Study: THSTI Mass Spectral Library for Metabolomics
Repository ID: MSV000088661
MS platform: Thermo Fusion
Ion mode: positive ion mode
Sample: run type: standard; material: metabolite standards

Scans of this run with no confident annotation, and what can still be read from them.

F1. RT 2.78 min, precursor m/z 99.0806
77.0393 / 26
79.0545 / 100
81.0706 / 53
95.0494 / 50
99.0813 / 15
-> Likely formula C6H10O ([M+H]+, ion C6H11O+).

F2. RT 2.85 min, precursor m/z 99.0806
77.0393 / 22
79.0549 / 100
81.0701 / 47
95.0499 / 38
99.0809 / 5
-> Likely formula C6H10O ([M+H]+, ion C6H11O+).

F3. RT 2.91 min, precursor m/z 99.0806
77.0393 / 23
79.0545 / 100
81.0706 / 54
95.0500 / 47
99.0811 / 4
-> Likely formula C6H10O ([M+H]+, ion C6H11O+).

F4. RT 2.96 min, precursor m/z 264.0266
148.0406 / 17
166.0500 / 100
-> Losses from the precursor: H3PO4 to 166.0500. Ranked ion formulas (unconfirmed): C8H11NO7P+, score 0.20.

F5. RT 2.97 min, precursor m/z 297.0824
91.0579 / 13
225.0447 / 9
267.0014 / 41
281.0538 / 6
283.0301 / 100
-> Reads as iron adduct ion (FeC10H25O4S+).

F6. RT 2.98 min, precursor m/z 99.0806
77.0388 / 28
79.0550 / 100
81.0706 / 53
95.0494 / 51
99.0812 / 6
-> Likely formula C6H10O ([M+H]+, ion C6H11O+).

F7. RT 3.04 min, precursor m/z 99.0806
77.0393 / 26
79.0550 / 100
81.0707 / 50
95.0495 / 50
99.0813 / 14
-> Likely formula C6H10O ([M+H]+, ion C6H11O+).

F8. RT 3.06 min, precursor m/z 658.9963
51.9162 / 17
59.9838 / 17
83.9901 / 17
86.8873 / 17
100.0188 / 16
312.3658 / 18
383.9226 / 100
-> Likely inorganic or metal-containing ion.

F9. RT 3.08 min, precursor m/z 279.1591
53.9989 / 4
149.0235 / 100 [C8H5O3+]
219.0585 / 10
-> Likely formula C16H22O4 ([M+H]+, ion C16H23O4+). Likely class: Benzene and substituted derivatives.
Candidates for C16H22O4 [M+H]+, with the chance of each: Dibutyl phthalate, CCCCOC(=O)c1ccccc1C(=O)OCCCC 0.30 | Diisobutyl phthalate, CC(C)COC(=O)c1ccccc1C(=O)OCC(C)C 0.07 | Octyl hydrogen phthalate, CCCCCCCCOC(=O)c1ccccc1C(=O)O 0.07 | none of these 0.56

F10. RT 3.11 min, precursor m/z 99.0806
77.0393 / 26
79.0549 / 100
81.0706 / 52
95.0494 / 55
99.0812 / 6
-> Likely formula C6H10O ([M+H]+, ion C6H11O+).

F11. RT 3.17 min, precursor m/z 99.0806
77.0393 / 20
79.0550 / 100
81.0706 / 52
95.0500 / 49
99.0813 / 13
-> Likely formula C6H10O ([M+H]+, ion C6H11O+).

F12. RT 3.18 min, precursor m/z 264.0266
76.0234 / 5
121.0473 / 4
148.0406 / 21
149.9276 / 5
156.0263 / 6
166.0500 / 100 [C8H8NO3+ (H3PO4 lost)]
-> Likely formula C8H10NO7P ([M+H]+, ion C8H11NO7P+).
Candidates for C8H10NO7P [M+H]+, with the chance of each: Cc1ncc(COP(=O)(O)O)c(C(=O)O)c1O 0.42 | Pyridoxal-5'-Phosphate-N-Oxide, Cc1c(O)c(C=O)c(COP(=O)(O)O)c[n+]1[O-] 0.09 | none of these 0.49

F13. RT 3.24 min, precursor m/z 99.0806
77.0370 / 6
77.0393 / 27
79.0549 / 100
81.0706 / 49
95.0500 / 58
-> Likely formula C6H10O ([M+H]+, ion C6H11O+).

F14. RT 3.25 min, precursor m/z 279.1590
149.0234 / 100 [C8H5O3+]
194.9164 / 6
219.0587 / 9
242.9290 / 6
-> Likely formula C16H22O4 ([M+H]+, ion C16H23O4+). Likely class: Benzene and substituted derivatives.
Candidates for C16H22O4 [M+H]+, with the chance of each: Dibutyl phthalate, CCCCOC(=O)c1ccccc1C(=O)OCCCC 0.30 | Diisobutyl phthalate, CC(C)COC(=O)c1ccccc1C(=O)OCC(C)C 0.08 | Octyl hydrogen phthalate, CCCCCCCCOC(=O)c1ccccc1C(=O)O 0.06 | none of these 0.56

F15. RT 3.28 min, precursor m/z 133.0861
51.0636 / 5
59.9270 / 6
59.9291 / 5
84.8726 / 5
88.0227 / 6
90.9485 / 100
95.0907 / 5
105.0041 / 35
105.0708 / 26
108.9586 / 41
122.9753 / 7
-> Likely formula C6H12O3 ([M+H]+, ion C6H13O3+). Some main peaks are unassigned, so the spectrum may be mixed.

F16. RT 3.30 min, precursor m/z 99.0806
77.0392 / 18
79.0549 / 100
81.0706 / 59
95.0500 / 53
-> Likely formula C6H10O ([M+H]+, ion C6H11O+).

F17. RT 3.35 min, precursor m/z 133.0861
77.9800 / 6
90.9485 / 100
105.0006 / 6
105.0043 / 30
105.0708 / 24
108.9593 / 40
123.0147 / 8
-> Likely formula C6H12O3 ([M+H]+, ion C6H13O3+). Some main peaks are unassigned, so the spectrum may be mixed.

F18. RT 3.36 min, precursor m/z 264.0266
66.0257 / 6
148.0405 / 24
166.0501 / 100 [C8H8NO3+ (H3PO4 lost)]
175.9266 / 6
243.2072 / 6
-> Likely formula C8H10NO7P ([M+H]+, ion C8H11NO7P+).
Candidates for C8H10NO7P [M+H]+, with the chance of each: Cc1ncc(COP(=O)(O)O)c(C(=O)O)c1O 0.37 | Pyridoxal-5'-Phosphate-N-Oxide, Cc1c(O)c(C=O)c(COP(=O)(O)O)c[n+]1[O-] 0.07 | none of these 0.56

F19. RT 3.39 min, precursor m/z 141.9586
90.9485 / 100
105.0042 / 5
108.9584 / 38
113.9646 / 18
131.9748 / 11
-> Likely inorganic or metal-containing ion.

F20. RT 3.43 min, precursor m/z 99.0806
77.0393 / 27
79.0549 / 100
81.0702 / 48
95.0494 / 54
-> Likely formula C6H10O ([M+H]+, ion C6H11O+).

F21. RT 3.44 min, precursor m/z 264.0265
52.0232 / 5
52.0399 / 5
114.9145 / 6
148.0404 / 22
166.0501 / 100 [C8H8NO3+ (H3PO4 lost)]
-> Likely formula C8H10NO7P ([M+H]+, ion C8H11NO7P+).
Candidates for C8H10NO7P [M+H]+, with the chance of each: Cc1ncc(COP(=O)(O)O)c(C(=O)O)c1O 0.37 | Pyridoxal-5'-Phosphate-N-Oxide, Cc1c(O)c(C=O)c(COP(=O)(O)O)c[n+]1[O-] 0.07 | none of these 0.56

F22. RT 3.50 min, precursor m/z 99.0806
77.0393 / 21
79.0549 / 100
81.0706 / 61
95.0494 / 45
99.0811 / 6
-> Likely formula C6H10O ([M+H]+, ion C6H11O+).

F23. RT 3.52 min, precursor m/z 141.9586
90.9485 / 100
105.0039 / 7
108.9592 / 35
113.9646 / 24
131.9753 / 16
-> Likely inorganic or metal-containing ion.

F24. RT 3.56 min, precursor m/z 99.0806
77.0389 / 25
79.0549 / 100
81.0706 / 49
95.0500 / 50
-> Likely formula C6H10O ([M+H]+, ion C6H11O+).

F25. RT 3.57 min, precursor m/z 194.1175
104.9492 / 5
105.0664 / 5
107.0501 / 26 [C7H7O+ (C4H9NO lost)]
113.9827 / 5
135.0442 / 100 [C8H7O2+ (C3H9N lost)]
138.1159 / 5
146.8820 / 5
-> The ion is C11H16NO2+. A better scan would help confirm this.
